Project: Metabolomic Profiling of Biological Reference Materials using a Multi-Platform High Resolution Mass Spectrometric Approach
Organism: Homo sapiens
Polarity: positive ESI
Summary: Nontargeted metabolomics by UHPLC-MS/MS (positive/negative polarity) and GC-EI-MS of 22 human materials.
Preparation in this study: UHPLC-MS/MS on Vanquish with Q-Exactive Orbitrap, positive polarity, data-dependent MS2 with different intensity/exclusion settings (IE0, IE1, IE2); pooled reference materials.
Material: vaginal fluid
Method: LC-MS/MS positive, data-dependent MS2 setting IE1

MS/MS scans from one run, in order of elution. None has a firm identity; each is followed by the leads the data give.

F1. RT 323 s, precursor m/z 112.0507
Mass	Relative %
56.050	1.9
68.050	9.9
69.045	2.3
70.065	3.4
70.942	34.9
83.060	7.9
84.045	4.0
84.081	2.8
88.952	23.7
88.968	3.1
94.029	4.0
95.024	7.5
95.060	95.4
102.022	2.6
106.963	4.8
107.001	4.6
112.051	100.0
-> Ion C4H6N3O+, likely [M+H]+ of C4H5N3O; structure open.

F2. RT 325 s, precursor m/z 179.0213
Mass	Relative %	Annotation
57.034	2.6	C3H5O+
71.024	2.4	C2H3N2O+
79.054	3.6
89.034	3.3	C2H5N2O2+ (loss of C3H3ClO)
90.010	12.9	C3H5ClN+ (loss of C2H3NO3)
92.026	4.9	C3H7ClN+ (loss of C2HNO3)
93.010	42.9	C3H6ClO+ (loss of C2H2N2O2)
105.070	4.3
107.086	3.4
116.975	3.1	C4H2ClO2+ (loss of CH6N2O)
118.005	28.4	C4H5ClNO+ (loss of CH3NO2)
119.086	3.0
133.064	4.0
136.016	20.5	C4H7ClNO2+ (loss of HNCO)
161.011	57.3	C5H6ClN2O2+ (loss of H2O)
161.059	2.9
161.096	5.7
179.022	100.0	C5H8ClN2O3+ (precursor)
-> Ion C5H8ClN2O3+, likely [M+H]+ of C5H7ClN2O3; structure open. Estimated probability 0.73.

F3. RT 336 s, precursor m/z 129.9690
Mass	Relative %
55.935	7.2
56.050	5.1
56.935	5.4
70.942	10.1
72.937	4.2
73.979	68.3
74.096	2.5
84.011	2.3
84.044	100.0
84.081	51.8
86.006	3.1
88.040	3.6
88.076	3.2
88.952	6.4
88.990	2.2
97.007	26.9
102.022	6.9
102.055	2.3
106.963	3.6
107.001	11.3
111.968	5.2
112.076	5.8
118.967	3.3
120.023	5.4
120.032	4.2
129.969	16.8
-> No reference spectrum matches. No confident formula.

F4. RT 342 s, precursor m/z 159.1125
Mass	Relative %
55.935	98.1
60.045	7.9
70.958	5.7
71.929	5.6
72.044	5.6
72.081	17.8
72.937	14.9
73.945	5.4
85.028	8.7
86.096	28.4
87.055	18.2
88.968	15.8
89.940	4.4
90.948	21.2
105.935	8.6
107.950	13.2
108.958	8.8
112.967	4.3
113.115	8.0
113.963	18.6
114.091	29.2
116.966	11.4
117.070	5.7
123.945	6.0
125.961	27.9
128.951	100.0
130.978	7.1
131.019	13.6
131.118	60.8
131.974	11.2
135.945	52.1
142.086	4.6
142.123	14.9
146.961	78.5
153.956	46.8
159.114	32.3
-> Ion formula C7H15N2O2+; adduct and structure open. This scan alone may not settle the call. Some main peaks are unassigned, so the spectrum may be mixed.

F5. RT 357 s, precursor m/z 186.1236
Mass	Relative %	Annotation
56.050	84.8	C3H6N+
58.065	34.0	C3H8N+
60.056	20.2
69.070	7.9	C5H9+
70.065	29.3	C4H8N+
72.081	11.4	C4H10N+
72.937	12.3
84.044	100.0	C4H6NO+
85.028	41.2	C4H5O2+
86.096	51.2	C5H12N+
96.045	9.0	C5H6NO+ (loss of C3H10N2O)
98.060	19.9	C5H8NO+ (loss of C3H8N2O)
106.065	10.6	C7H8N+ (loss of CH8N2O2)
112.075	7.8	C6H10NO+ (loss of C2H6N2O)
113.964	18.9
114.055	48.7	C5H8NO2+ (loss of C3H8N2)
115.087	8.6	C5H11N2O+ (loss of C3H5NO)
116.071	19.4	C5H10NO2+ (loss of C3H6N2)
122.949	7.8
126.055	88.0	C6H8NO2+ (loss of C2H8N2)
128.070	22.8	C6H10NO2+ (loss of C2H6N2)
131.974	10.8
138.055	84.7
140.143	23.9
144.066	59.9
158.081	20.1
168.066	22.9
168.923	7.8
169.134	25.7
175.119	90.5
-> Tentative composition C8H16N3O2+. This ion alone may not settle the call. Estimated probability 0.70.

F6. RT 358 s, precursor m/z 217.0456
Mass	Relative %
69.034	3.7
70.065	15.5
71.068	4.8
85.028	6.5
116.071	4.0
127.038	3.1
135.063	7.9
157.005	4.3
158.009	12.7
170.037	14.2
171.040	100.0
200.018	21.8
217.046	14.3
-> Ion formula C9H11ClNO3+; adduct and structure open. The selected precursor is its M+1 isotope peak.

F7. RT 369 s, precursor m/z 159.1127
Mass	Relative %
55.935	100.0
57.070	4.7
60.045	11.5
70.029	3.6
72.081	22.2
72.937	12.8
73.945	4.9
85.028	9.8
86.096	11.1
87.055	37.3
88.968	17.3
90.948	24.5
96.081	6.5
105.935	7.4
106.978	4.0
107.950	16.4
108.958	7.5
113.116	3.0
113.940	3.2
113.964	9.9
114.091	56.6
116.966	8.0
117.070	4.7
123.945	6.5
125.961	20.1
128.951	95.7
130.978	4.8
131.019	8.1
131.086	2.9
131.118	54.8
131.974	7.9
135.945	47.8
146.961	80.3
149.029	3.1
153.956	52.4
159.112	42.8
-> Ion formula C7H15N2O2+; adduct and structure open. This ion alone may not settle the call. Some main peaks are unassigned, so the spectrum may be mixed.

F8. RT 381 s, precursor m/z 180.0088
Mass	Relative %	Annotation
55.935	2.3
74.960	2.7
80.091	2.7
90.948	2.9
105.033	11.9
108.044	7.6
115.006	17.5	C4H4ClN2+ (loss of CH4ClN)
125.961	3.7
134.060	6.4
150.982	49.8	C4H5Cl2N2+ (loss of CH3N)
152.071	10.0
162.091	3.9
162.982	100.0	C5H5Cl2N2+ (loss of NH3)
180.009	82.4	C5H8Cl2N3+ (precursor)
-> Ion C5H8Cl2N3+, likely [M+H]+ of C5H7Cl2N3; structure open. Estimated probability 0.74.
Ranked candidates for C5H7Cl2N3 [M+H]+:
(4,5-dichloro-1-methylpyrazol-3-yl)methanamine, Cn1nc(CN)c(Cl)c1Cl: 0.34
2-(2,4-dichloro-1H-imidazol-5-yl)ethanamine, NCCc1[nH]c(Cl)nc1Cl: 0.19
(4,5-dichloro-2-methylpyrazol-3-yl)methanamine, Cn1nc(Cl)c(Cl)c1CN: 0.09
not listed: 0.38

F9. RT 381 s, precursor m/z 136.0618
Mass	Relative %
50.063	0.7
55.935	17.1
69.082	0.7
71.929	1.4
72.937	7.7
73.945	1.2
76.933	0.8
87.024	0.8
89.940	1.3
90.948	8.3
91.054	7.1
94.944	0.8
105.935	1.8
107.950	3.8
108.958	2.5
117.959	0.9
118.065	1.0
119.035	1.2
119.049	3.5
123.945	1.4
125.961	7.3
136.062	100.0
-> Reads as inorganic or metal-containing ion. Estimated probability 0.80.

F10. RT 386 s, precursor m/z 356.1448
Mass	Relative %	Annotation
60.045	7.9	C2H6NO+
75.894	2.4
123.897	3.3
136.076	100.0	C8H10NO+
157.061	10.7	C6H9N2O3+
175.071	6.5	C6H11N2O4+
178.087	16.3	C10H12NO2+
193.082	21.0	C6H13N2O5+
211.802	3.9
223.107	49.3	C11H15N2O3+
251.103	29.9	C12H15N2O4+
320.124	5.7	C15H18N3O5+ (loss of 2 H2O)
-> Tentatively Tyr-Ser-Ser, NC(Cc1ccc(O)cc1)C(=O)NC(CO)C(=O)NC(CO)C(=O)O or a related isomer (C15H21N3O7, [M+H]+). Likely class: Polypeptides. Estimated probability 0.52.
Ranked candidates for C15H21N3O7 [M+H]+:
Tyr-Ser-Ser, NC(Cc1ccc(O)cc1)C(=O)NC(CO)C(=O)NC(CO)C(=O)O: 0.41
not listed: 0.59

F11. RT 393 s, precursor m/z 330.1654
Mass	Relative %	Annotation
70.065	93.4	C4H8N+
72.081	10.3	C4H10N+
169.134	100.0	C9H17N2O+
190.903	2.5
195.104	2.2
197.129	51.8	C10H17N2O2+
233.113	13.2	C9H17N2O5+ (loss of C5H7NO)
301.031	2.6
330.165	24.0	C14H24N3O6+ (precursor)
-> Likely Pro-Val-Asp, CC(C)C(NC(=O)C1CCCN1)C(=O)NC(CC(=O)O)C(=O)O or a close isomer (C14H23N3O6, [M+H]+). Estimated probability 0.72.
Ranked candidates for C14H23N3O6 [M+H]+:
Pro-Val-Asp, CC(C)C(NC(=O)C1CCCN1)C(=O)NC(CC(=O)O)C(=O)O: 0.72
not listed: 0.28

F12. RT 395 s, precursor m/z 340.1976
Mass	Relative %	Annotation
86.096	8.0	C5H12N+
110.071	68.7	C5H8N3+
138.066	10.7	C6H8N3O+
178.134	10.7	C10H16N3+
203.139	6.5	C9H19N2O3+
206.129	2.3
223.155	100.0	C11H19N4O+
251.150	60.8	C12H19N4O2+ (loss of C3H7NO2)
340.198	29.0	C15H26N5O4+ (precursor)
-> Tentatively CC(C)CC(NC(=O)C(N)Cc1cnc[nH]1)C(=O)NC(C)C(=O)O or a related isomer (C15H25N5O4, [M+H]+). Likely class: Polypeptides. Estimated probability 0.52.
Ranked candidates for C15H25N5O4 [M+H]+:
CC(C)CC(NC(=O)C(N)Cc1cnc[nH]1)C(=O)NC(C)C(=O)O: 0.09
CCC(C)C(NC(=O)C(N)Cc1cnc[nH]1)C(=O)NC(C)C(=O)O: 0.05
not listed: 0.86

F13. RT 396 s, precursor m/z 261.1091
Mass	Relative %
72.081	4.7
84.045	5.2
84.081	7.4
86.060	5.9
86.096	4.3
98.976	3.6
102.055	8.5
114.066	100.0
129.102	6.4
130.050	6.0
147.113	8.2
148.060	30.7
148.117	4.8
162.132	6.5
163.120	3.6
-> Tentative composition C13H18NaO4+. The call may need more than this one scan.

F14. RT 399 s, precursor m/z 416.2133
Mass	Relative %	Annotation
70.065	17.0	C4H8N+
74.060	18.0	C3H8NO+
119.081	26.2	C4H11N2O2+
175.119	3.2
187.108	100.0	C8H15N2O3+
195.077	9.9	C9H11N2O3+
202.118	2.5
230.113	28.2	C9H16N3O4+
258.181	2.1
-> Tentative composition C17H30N5O7+. This ion alone may not settle the call. Estimated probability 0.63.

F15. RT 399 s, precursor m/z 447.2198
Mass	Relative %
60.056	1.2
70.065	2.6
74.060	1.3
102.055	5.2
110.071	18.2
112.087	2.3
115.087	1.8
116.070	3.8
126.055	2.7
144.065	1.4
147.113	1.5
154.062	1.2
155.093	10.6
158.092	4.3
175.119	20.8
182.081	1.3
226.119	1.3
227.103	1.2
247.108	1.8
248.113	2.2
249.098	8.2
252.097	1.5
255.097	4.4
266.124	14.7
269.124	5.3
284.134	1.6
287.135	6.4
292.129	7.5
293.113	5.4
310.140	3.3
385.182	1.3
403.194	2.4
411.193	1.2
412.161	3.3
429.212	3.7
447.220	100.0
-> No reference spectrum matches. Tentative formulas, best first: C17H31N6O8+, score 0.11. Low-mass fragments fit 158.092 C6H12N3O2+, 155.093 C6H11N4O+, 147.113 C6H15N2O2+, 144.065 C6H10NO3+, 126.055 C6H8NO2+, 116.070 C5H10NO2+, 115.087 C5H11N2O+, 112.087 C5H10N3+, 110.071 C5H8N3+, 102.055 C4H8NO2+, 74.060 C3H8NO+, 70.065 C4H8N+.
